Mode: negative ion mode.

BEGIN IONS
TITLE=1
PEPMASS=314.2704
141.1288 15 C9H17O- (loss of C9H19NO2)
142.1237 23 C8H16NO- (loss of C10H20O2)
152.1083 16 C9H14NO- (loss of C9H22O2)
156.1029 9 C8H14NO2- (loss of C10H22O)
170.1186 63 C9H16NO2- (loss of C9H20O)
171.1391 13 C10H19O2- (loss of C8H17NO)
200.1297 8 C10H18NO3- (loss of C8H18)
294.2444 13
312.2546 44
314.2704 100 precursor
END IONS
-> Tentatively 9,10-dihydroxyoctadecanamide, CCCCCCCCC(O)C(O)CCCCCCCC(N)=O or a related isomer (C18H37NO3, [M-H]-). Estimated probability 0.67. CE 27.5.
Structure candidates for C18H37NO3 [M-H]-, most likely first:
9,10-dihydroxyoctadecanamide, CCCCCCCCC(O)C(O)CCCCCCCC(N)=O: 0.67
not listed: 0.33

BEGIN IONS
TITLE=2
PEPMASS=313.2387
57.0343 2
155.1440 8 C10H19O- (loss of C8H14O3)
183.1031 16 C10H15O3- (loss of C8H18O)
251.2380 4
295.2282 100 C18H31O3- (loss of H2O)
END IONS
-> A weak lead: FA 18:1;O2, C18H34O4, [M-H]-. Estimated probability 0.67. CE 27.5.

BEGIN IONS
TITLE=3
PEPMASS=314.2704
59.0138 25 C2H3O2-
141.1285 19 C9H17O- (loss of C9H19NO2)
142.1237 24 C8H16NO- (loss of C10H20O2)
152.1081 13 C9H14NO- (loss of C9H22O2)
170.1187 48 C9H16NO2- (loss of C9H20O)
171.1393 16 C10H19O2- (loss of C8H17NO)
182.1184 9
294.2438 11
312.2550 23
314.2709 100 precursor
END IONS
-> Tentatively 9,10-dihydroxyoctadecanamide, CCCCCCCCC(O)C(O)CCCCCCCC(N)=O or a related isomer (C18H37NO3, [M-H]-). Estimated probability 0.66. CE 27.5.
Structure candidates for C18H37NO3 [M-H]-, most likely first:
9,10-dihydroxyoctadecanamide, CCCCCCCCC(O)C(O)CCCCCCCC(N)=O: 0.66
not listed: 0.34

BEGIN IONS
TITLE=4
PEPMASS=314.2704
141.1282 13 C9H17O- (loss of C9H19NO2)
142.1235 20 C8H16NO- (loss of C10H20O2)
152.1082 12 C9H14NO- (loss of C9H22O2)
170.1187 56 C9H16NO2- (loss of C9H20O)
171.1398 10 C10H19O2- (loss of C8H17NO)
184.1345 15 C10H18NO2- (loss of C8H18O)
228.1604 26 C12H22NO3- (loss of C6H14)
294.2434 12
312.2547 45
314.2704 100 precursor
END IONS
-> Tentatively 9,10-dihydroxyoctadecanamide, CCCCCCCCC(O)C(O)CCCCCCCC(N)=O or a related isomer (C18H37NO3, [M-H]-). Estimated probability 0.65. CE 27.5.
Structure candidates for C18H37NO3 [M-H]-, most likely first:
9,10-dihydroxyoctadecanamide, CCCCCCCCC(O)C(O)CCCCCCCC(N)=O: 0.65
not listed: 0.35

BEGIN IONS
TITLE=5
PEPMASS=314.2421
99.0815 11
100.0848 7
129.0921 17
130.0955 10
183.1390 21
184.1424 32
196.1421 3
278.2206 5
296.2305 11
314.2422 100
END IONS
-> Losses from the precursor: 2 H2O to 278.2206. Fragments with one fitting formula: 99.0815 C6H11O-. Formula: undetermined. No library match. CE 27.5.

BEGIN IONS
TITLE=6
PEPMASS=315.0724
108.0217 9
109.0294 77 C6H5O2-
152.0116 25 C7H4O4-•
153.0193 100 C7H5O4- (loss of C6H10O5)
315.0727 98 precursor
END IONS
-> Tentatively 2,3-dihydroxybenzoic acid 3-O-glucoside, O=C(O)c1cccc(OC2OC(CO)C(O)C(O)C2O)c1O or a related isomer (C13H16O9, [M-H]-). Class: Organooxygen compounds. Estimated probability 0.51. CE 27.5.
Structure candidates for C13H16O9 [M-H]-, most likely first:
2,3-dihydroxybenzoic acid 3-O-glucoside, O=C(O)c1cccc(OC2OC(CO)C(O)C(O)C2O)c1O: 0.18
Protocatechuic acid 3-glucoside, O=C(O)c1ccc(O)c(OC2OC(CO)C(O)C(O)C2O)c1: 0.09
Protocatechuic acid 4-O-beta-glucoside, O=C(O)c1ccc(OC2OC(CO)C(O)C(O)C2O)c(O)c1: 0.06
not listed: 0.67

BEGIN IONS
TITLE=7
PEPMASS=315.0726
108.0217 2
109.0294 73 C6H5O2-
123.0452 3
152.0115 21 C7H4O4-•
153.0193 100 C7H5O4- (loss of C6H10O5)
153.0551 8 C8H9O3- (loss of C5H6O6)
315.0727 97 precursor
END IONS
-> Tentatively 2,3-dihydroxybenzoic acid 3-O-glucoside, O=C(O)c1cccc(OC2OC(CO)C(O)C(O)C2O)c1O or a related isomer (C13H16O9, [M-H]-). Class: Organooxygen compounds. Estimated probability 0.51. CE 27.5.
Structure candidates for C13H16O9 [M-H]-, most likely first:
2,3-dihydroxybenzoic acid 3-O-glucoside, O=C(O)c1cccc(OC2OC(CO)C(O)C(O)C2O)c1O: 0.18
Protocatechuic acid 3-glucoside, O=C(O)c1ccc(O)c(OC2OC(CO)C(O)C(O)C2O)c1: 0.09
Protocatechuic acid 4-O-beta-glucoside, O=C(O)c1ccc(OC2OC(CO)C(O)C(O)C2O)c(O)c1: 0.06
not listed: 0.67

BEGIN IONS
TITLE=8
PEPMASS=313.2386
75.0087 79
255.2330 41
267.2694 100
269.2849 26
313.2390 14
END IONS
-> Ion formula probably C18H33O4-. CE 27.5.

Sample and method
Study organism: Coptis chinensis
Acquired on: Q Exactive
Data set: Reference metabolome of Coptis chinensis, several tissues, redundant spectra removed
